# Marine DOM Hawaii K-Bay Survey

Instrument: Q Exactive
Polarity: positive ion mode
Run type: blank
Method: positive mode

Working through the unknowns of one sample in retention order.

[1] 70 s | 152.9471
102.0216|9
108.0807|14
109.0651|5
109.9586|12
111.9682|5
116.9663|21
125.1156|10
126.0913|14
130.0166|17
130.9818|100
Reads as inorganic or metal-containing ion. Confidence 0.80.

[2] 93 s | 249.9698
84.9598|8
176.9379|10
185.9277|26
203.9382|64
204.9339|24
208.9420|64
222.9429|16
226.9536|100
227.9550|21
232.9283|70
Reads as inorganic or metal-containing ion. Confidence 0.80.

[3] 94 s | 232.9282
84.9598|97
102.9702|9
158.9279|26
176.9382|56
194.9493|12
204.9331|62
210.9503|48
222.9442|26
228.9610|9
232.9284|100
Reads as inorganic or metal-containing ion. Confidence 0.80.

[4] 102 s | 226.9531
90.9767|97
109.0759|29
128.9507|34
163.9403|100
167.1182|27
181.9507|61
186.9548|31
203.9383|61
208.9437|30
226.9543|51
Reads as inorganic or metal-containing ion. Confidence 0.80.

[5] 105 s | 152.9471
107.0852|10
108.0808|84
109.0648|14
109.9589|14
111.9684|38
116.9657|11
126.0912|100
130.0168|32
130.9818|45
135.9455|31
Formula: undetermined. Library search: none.

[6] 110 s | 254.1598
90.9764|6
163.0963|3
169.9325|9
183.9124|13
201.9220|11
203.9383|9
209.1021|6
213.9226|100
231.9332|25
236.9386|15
Reads as inorganic or metal-containing ion. Confidence 0.80.

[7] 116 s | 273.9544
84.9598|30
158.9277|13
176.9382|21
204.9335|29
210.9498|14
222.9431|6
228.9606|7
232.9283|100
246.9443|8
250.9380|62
Reads as inorganic or metal-containing ion. Confidence 0.80.

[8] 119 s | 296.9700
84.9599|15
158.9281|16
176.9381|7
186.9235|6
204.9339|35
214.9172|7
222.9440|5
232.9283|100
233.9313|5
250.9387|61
Reads as inorganic or metal-containing ion. Confidence 0.80.
